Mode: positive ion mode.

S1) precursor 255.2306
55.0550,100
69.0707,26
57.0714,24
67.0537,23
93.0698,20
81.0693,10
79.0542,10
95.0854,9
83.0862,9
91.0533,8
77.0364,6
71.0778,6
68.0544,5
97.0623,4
Ion C16H31O2+, likely [M+H]+ of C16H30O2; structure open. Class: Fatty Acyls. It comes off at 48.7 min.

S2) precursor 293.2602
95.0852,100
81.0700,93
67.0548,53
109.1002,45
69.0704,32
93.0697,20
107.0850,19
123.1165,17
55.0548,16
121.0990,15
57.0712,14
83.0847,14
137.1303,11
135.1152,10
By mass alone: 95.0852 C7H11+, 93.0697 C7H9+, 81.0700 C6H9+, 69.0704 C5H9+, 67.0548 C5H7+. Formula: undetermined. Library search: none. It comes off at 48.8 min.

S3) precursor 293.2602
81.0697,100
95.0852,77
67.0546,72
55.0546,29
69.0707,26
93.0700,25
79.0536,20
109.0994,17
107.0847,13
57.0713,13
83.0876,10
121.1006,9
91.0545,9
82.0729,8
By mass alone: 95.0852 C7H11+, 81.0697 C6H9+, 69.0707 C5H9+, 67.0546 C5H7+, 55.0546 C4H7+. Formula: undetermined. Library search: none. It comes off at 48.8 min.

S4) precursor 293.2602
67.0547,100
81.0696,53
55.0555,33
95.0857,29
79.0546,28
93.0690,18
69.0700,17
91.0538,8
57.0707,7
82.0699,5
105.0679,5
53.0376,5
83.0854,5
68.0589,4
By mass alone: 95.0857 C7H11+, 81.0696 C6H9+, 79.0546 C6H7+, 69.0700 C5H9+, 67.0547 C5H7+. Formula: undetermined. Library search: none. It comes off at 48.8 min.

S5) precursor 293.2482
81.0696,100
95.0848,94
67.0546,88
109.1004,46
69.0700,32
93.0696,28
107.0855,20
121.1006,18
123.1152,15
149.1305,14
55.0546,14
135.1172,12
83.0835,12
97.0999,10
Tentatively the lipid FA 18:3 methyl ester (C19H32O2, [M+H]+). It comes off at 48.8 min.

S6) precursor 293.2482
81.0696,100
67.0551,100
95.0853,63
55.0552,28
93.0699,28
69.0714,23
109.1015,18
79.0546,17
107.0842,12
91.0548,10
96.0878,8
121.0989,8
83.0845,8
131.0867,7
Tentatively the lipid FA 18:3 methyl ester (C19H32O2, [M+H]+). It comes off at 48.8 min.

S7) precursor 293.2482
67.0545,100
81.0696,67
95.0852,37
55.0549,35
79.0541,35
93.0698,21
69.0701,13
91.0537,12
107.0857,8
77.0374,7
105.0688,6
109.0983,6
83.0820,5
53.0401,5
Tentatively the lipid FA 18:3 methyl ester (C19H32O2, [M+H]+). It comes off at 48.8 min.

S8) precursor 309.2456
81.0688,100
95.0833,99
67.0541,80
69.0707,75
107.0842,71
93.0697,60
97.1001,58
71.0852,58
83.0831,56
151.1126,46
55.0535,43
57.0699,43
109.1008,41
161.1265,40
By mass alone: 97.1001 C7H13+, 93.0697 C7H9+, 71.0852 C5H11+, 69.0707 C5H9+, 67.0541 C5H7+. Formula: undetermined. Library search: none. It comes off at 48.8 min.

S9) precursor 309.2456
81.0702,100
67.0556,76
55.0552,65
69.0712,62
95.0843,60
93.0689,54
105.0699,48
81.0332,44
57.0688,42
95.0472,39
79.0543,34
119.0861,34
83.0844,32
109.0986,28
By mass alone: 105.0699 C8H9+, 81.0702 C6H9+, 79.0543 C6H7+, 57.0688 C4H9+, 55.0552 C4H7+. Formula: undetermined. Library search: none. It comes off at 48.8 min.

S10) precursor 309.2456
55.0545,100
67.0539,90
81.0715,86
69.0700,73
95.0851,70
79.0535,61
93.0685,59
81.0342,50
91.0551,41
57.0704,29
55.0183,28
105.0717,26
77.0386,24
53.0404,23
By mass alone: 95.0851 C7H11+, 81.0342 C5H5O+, 69.0700 C5H9+, 67.0539 C5H7+, 55.0545 C4H7+. Formula: undetermined. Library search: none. It comes off at 48.8 min.

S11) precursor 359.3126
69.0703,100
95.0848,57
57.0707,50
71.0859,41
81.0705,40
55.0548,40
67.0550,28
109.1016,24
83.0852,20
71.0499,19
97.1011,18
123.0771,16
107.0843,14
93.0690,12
Ion C21H43O4+, likely [M+H]+ of C21H42O4; structure open. A better scan would help confirm this. It comes off at 48.9 min.
Structure candidates for C21H42O4 [M+H]+, most likely first: propan-2-yl 9,10-dihydroxyoctadecanoate, CCCCCCCCC(O)C(O)CCCCCCCC(=O)OC(C)C, p=0.06 | methyl 11,12-dihydroxyicosanoate, CCCCCCCCC(O)C(O)CCCCCCCCCC(=O)OC, p=0.05 | something else, p=0.89

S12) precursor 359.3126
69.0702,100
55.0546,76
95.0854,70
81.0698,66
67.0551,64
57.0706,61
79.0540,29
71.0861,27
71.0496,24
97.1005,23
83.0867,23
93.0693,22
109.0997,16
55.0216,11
Ion C21H43O4+, likely [M+H]+ of C21H42O4; structure open. A better scan would help confirm this. It comes off at 48.9 min.
Structure candidates for C21H42O4 [M+H]+, most likely first: propan-2-yl 9,10-dihydroxyoctadecanoate, CCCCCCCCC(O)C(O)CCCCCCCC(=O)OC(C)C, p=0.06 | methyl 11,12-dihydroxyicosanoate, CCCCCCCCC(O)C(O)CCCCCCCCCC(=O)OC, p=0.05 | something else, p=0.89

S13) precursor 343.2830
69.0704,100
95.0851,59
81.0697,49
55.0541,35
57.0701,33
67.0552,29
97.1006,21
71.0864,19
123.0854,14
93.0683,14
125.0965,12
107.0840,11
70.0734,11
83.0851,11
Tentatively the lipid MG 17:1 (C20H38O4, [M+H]+). It comes off at 48.9 min.

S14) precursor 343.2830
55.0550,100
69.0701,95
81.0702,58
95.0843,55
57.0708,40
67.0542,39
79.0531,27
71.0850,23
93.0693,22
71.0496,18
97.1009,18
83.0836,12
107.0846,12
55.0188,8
Tentatively the lipid MG 17:1 (C20H38O4, [M+H]+). It comes off at 48.9 min.

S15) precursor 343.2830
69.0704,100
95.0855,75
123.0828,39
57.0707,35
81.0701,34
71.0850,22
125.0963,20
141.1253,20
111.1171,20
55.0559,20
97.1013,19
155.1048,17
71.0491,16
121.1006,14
Ion C20H39O4+, likely [M+H]+ of C20H38O4; structure open. It comes off at 48.9 min.

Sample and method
Organism: Sarcandra hainanensis
Acquired on: 6520B Q-TOF LC/MS
Material: plant extract
Data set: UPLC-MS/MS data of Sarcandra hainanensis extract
